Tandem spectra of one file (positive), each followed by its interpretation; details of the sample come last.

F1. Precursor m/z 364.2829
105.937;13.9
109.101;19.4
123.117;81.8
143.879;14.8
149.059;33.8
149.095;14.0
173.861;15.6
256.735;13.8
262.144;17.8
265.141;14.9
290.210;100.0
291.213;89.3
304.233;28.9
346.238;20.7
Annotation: Composition C22H38NO3+; not identified further. Retention 11.7 min.

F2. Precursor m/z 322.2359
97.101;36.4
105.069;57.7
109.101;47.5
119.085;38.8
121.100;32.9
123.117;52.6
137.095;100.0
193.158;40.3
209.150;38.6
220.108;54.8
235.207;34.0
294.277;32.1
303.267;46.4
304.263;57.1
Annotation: Low-mass fragments fit 123.117 C9H15+, 121.100 C9H13+, 119.085 C9H11+, 109.101 C8H13+, 105.069 C8H9+, 97.101 C7H13+. Formula: undetermined. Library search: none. Retention 11.7 min.

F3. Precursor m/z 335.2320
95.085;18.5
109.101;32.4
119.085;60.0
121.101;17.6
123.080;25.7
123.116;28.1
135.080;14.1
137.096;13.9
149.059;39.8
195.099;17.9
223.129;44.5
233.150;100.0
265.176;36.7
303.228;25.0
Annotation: Ion formula probably C19H31N2O3+. This scan alone may not settle the call. Retention 11.7 min.
Assigned peaks: 95.085: C7H11+ | 109.101: C8H13+ | 119.085: C9H11+ | 121.101: C9H13+ | 123.080: C8H11O+ | 123.116: C9H15+ | 135.080: C9H11O+ | 137.096: C9H13O+ | 149.059: C9H9O2+

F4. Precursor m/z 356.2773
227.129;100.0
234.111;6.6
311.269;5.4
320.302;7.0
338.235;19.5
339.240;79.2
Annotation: Ion formula probably C20H38NO4+. This scan alone may not settle the call. Retention 11.8 min.

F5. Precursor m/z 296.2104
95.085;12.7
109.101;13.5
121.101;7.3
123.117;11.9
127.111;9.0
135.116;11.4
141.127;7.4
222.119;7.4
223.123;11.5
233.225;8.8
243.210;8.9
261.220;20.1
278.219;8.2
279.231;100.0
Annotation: Low-mass fragments fit 135.116 C10H15+, 123.117 C9H15+, 121.101 C9H13+, 109.101 C8H13+, 95.085 C7H11+. Formula: undetermined. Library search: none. Retention 11.8 min.

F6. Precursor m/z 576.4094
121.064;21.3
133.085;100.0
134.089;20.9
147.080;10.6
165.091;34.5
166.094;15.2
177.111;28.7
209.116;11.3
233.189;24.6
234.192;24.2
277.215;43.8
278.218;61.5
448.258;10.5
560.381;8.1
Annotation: Tentatively Anapoe-X-114, CC(C)(C)CC(C)(C)c1ccc(OCCOCCOCCOCCOCCOCCOCCOCCO)cc1 or a related isomer (C30H54O9, [M+NH4]+). Retention 11.8 min.
Chance of each structure for C30H54O9 [M+NH4]+: Anapoe-X-114, CC(C)(C)CC(C)(C)c1ccc(OCCOCCOCCOCCOCCOCCOCCOCCO)cc1, p=47% | CCCCCCCCc1ccc(OCCOCCOCCOCCOCCOCCOCCOCCO)cc1, p=8% | something else, p=45%
Assigned peaks: 121.064: C8H9O+ | 133.085: C6H13O3+ | 147.080: C10H11O+ | 165.091: C10H13O2+ | 177.111: C8H17O4+ | 209.116: C12H17O3+ | 233.189: C16H25O+ | 277.215: C18H29O2+

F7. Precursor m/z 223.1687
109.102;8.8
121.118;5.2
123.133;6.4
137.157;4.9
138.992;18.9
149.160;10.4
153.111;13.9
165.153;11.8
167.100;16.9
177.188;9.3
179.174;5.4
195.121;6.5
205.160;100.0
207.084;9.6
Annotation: Ion formula probably C14H23O2+. This scan alone may not settle the call. Retention 11.9 min.

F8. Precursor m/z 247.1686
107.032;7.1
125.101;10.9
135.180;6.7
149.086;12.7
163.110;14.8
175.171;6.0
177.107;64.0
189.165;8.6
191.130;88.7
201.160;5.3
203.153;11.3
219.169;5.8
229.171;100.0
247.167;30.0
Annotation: Composition C16H23O2+; not identified further. This scan alone may not settle the call. Much of the strong signal is not assigned to this ion. Retention 11.9 min.

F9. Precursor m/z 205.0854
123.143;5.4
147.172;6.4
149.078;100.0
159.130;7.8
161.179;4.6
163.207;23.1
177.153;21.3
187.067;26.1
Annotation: Ion formula probably C12H13O3+. This scan alone may not settle the call. Much of the strong signal is not assigned to this ion. Retention 11.9 min.

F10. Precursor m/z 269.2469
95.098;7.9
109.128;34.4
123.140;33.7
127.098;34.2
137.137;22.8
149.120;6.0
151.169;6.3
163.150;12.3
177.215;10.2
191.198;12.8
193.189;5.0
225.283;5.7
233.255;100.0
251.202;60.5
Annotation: Composition C17H33O2+; not identified further. This scan alone may not settle the call. Much of the strong signal is not assigned to this ion. Retention 11.9 min.

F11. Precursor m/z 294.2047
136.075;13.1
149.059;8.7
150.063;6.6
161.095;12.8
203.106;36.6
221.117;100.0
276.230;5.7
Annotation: Likely formula C17H24O3 ([M+NH4]+, ion C17H28NO3+). Retention 12.0 min.
Assigned peaks: 149.059: C9H9O2+ | 161.095: C11H13O+ | 221.117: C13H17O3+ (loss of C4H11N)

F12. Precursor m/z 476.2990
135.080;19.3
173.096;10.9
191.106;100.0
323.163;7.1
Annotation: [M+NH4]+ of C27H38O6, probably CCCCOCCOCC(O)COc1ccc(C(C)(C)c2ccc(OCC3CO3)cc2)cc1. Likely class: Benzene and substituted derivatives. Retention 12.1 min.
Chance of each structure for C27H38O6 [M+NH4]+: CCCCOCCOCC(O)COc1ccc(C(C)(C)c2ccc(OCC3CO3)cc2)cc1, p=78% | something else, p=22%
Assigned peaks: 135.080: C9H11O+ | 173.096: C12H13O+ | 191.106: C12H15O2+ (*C(C)(C)c1ccc(OCC2CO2)cc1)

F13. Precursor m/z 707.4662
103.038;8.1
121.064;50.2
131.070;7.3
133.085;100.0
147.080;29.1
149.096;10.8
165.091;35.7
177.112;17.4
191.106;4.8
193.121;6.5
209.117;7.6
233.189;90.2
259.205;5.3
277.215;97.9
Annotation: Low-mass fragments fit 149.096 C10H13O+, 133.085 C6H13O3+, 121.064 C8H9O+, 103.038 C4H7O3+. Commonly read as 133.085 (polyethylene glycol unit), though other structures fit. Tentative formulas, best first: C35H67N2O12+ (100% of fragment height). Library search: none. Retention 12.2 min.

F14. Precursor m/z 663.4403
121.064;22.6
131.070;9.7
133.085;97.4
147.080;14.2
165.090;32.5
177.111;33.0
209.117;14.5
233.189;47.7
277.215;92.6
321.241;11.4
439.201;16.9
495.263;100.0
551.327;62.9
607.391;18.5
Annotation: Low-mass fragments fit 131.070 C6H11O3+. Tentative formulas, best first: C33H63N2O11+ (93% of fragment height). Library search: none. Retention 12.4 min.

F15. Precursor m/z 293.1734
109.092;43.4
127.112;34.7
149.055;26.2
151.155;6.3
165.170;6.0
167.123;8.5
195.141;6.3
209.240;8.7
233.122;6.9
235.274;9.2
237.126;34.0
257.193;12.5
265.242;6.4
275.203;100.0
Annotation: Ion formula probably C17H25O4+. Much of the strong signal is not assigned to this ion. Retention 12.5 min.

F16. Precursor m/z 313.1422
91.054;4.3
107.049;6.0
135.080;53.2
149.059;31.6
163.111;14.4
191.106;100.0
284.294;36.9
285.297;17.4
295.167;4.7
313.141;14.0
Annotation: Likely formula C19H20O4 ([M+H]+, ion C19H21O4+). Retention 12.5 min.
Assigned peaks: 91.054: C7H7+ | 107.049: C7H7O+ | 135.080: C9H11O+ | 149.059: C9H9O2+ | 163.111: C11H15O+ | 191.106: C12H15O2+ | 313.141: C19H21O4+ precursor

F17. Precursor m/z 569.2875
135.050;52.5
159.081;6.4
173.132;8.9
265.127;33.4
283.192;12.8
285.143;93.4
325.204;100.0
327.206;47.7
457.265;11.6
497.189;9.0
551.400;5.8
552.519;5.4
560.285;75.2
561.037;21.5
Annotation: Ion formula probably C36H41O6+. This scan alone may not settle the call. Much of the strong signal is not assigned to this ion. Retention 12.9 min.

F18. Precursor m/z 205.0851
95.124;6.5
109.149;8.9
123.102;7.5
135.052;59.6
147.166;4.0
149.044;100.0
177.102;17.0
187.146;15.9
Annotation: Ion formula probably C12H13O3+. This scan alone may not settle the call. Much of the strong signal is not assigned to this ion. Retention 12.9 min.

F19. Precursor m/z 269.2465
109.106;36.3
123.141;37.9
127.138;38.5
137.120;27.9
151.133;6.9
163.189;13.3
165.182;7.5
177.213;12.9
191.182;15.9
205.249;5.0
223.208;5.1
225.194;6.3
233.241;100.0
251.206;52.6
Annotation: Composition C17H33O2+; not identified further. This scan alone may not settle the call. Much of the strong signal is not assigned to this ion. Retention 12.9 min.

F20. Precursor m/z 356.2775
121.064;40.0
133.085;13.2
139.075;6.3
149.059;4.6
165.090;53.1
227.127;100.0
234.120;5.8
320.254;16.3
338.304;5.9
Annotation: [M+NH4]+ of C20H34O4; best candidate, uncertain: CC(C)(C)CC(C)(C)c1ccc(OCCOCCOCCO)cc1. Likely class: Benzene and substituted derivatives. Retention 12.9 min.
Chance of each structure for C20H34O4 [M+NH4]+: CC(C)(C)CC(C)(C)c1ccc(OCCOCCOCCO)cc1, p=51% | CCCCCC(C)(C)c1ccc(OCCOCCOCCO)cc1, p=6% | something else, p=43%
Assigned peaks: 121.064: C8H9O+ | 139.075: C8H11O2+ | 149.059: C9H9O2+ | 165.090: C10H13O2+ | 227.127: C12H19O4+

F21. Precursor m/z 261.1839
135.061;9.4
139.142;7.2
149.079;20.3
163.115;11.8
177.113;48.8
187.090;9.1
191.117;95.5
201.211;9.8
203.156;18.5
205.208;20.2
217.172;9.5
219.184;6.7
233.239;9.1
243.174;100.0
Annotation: Ion formula probably C17H25O2+. Retention 13.0 min.

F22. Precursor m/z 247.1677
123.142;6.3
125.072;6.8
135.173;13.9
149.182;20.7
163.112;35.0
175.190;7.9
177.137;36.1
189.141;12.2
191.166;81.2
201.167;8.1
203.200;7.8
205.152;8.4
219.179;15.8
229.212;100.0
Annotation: Composition C16H23O2+; not identified further. This scan alone may not settle the call. Much of the strong signal is not assigned to this ion. Retention 13.2 min.

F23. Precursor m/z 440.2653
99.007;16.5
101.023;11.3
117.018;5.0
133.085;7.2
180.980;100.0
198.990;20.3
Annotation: [M+NH4]+ of C20H38O7S; probably Docusate, CCCCC(CC)COC(=O)CC(C(=O)OCC(CC)CCCC)S(=O)(=O)O or a near isomer. Retention 13.2 min.
Chance of each structure for C20H38O7S [M+NH4]+: Docusate, CCCCC(CC)COC(=O)CC(C(=O)OCC(CC)CCCC)S(=O)(=O)O, p=26% | 1,4-dioctoxy-1,4-dioxobutane-2-sulfonic acid, CCCCCCCCOC(=O)CC(C(=O)OCCCCCCCC)S(=O)(=O)O, p=8% | CCCC(C)C(CC)OC(=O)CC(C(=O)OC(CC)C(C)CCC)S(=O)(=O)O, p=6% | 1,4-di(octan-2-yloxy)-1,4-dioxobutane-2-sulfonic acid, CCCCCCC(C)OC(=O)CC(C(=O)OC(C)CCCCCC)S(=O)(=O)O, p=5% | 1,4-di(octan-3-yloxy)-1,4-dioxobutane-2-sulfonic acid, CCCCCC(CC)OC(=O)CC(C(=O)OC(CC)CCCCC)S(=O)(=O)O, p=4% | something else, p=51%
Assigned peaks: 99.007: C4H3O3+ | 101.023: C4H5O3+ | 117.018: C4H5O4+ | 133.085: C6H13O3+ | 180.980: C4H5O6S+ | 198.990: C4H7O7S+

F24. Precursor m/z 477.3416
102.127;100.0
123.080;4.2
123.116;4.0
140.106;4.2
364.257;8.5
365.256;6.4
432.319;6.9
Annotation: Low-mass fragments fit 102.127 C6H16N+. Tentative formulas, best first: C26H45N4O4+ (83% of fragment height). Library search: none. Retention 13.7 min.

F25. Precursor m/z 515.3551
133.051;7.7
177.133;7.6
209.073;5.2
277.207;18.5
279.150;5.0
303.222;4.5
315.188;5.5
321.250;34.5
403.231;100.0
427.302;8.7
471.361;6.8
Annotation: [M+H]+ of C28H50O8; best candidate, uncertain: CC(C)(C)CC(C)(C)c1ccc(OCCOCCOCCOCCOCCOCCOCCO)cc1. This scan alone may not settle the call. Retention 13.9 min.
Chance of each structure for C28H50O8 [M+H]+: CC(C)(C)CC(C)(C)c1ccc(OCCOCCOCCOCCOCCOCCOCCO)cc1, p=61% | CCCCCCCCc1ccc(OCCOCCOCCOCCOCCOCCOCCO)cc1, p=3% | something else, p=36%
Assigned peaks: 403.231: C20H35O8+ | 427.302: C24H43O6+ (loss of C4H8O2)

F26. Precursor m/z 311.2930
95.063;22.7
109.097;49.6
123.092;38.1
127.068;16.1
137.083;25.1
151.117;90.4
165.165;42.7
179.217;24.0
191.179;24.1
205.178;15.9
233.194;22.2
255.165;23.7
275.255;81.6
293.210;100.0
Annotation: Ion formula probably C20H39O2+. Much of the strong signal is not assigned to this ion. Retention 13.9 min.

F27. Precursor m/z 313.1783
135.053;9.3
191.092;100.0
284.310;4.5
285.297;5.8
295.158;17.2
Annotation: Composition C20H25O3+; not identified further. This scan alone may not settle the call. Much of the strong signal is not assigned to this ion. Retention 13.9 min.

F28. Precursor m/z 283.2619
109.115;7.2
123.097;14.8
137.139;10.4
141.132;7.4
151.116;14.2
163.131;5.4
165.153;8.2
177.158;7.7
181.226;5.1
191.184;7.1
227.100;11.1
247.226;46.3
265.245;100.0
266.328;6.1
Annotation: Ion formula probably C18H35O2+. Much of the strong signal is not assigned to this ion. Retention 14.0 min.

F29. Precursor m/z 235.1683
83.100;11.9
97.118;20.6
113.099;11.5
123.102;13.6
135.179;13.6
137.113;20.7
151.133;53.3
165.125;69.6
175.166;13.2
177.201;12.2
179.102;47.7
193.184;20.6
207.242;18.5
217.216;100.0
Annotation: Composition C15H23O2+; not identified further. This scan alone may not settle the call. Much of the strong signal is not assigned to this ion. Retention 14.0 min.

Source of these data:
Source: Homo sapiens
Acquired on: LTQ Orbitrap Velos
Preparation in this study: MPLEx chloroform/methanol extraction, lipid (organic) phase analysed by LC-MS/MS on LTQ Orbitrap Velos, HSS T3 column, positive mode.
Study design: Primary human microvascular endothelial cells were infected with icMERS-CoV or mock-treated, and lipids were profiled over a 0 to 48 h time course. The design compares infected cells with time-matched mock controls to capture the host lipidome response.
Treatment: icMERS-CoV infection
Time: 0 h
Material: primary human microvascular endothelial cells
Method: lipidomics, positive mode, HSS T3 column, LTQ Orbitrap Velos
Extract: MPLEx chloroform phase (lipids)
Title: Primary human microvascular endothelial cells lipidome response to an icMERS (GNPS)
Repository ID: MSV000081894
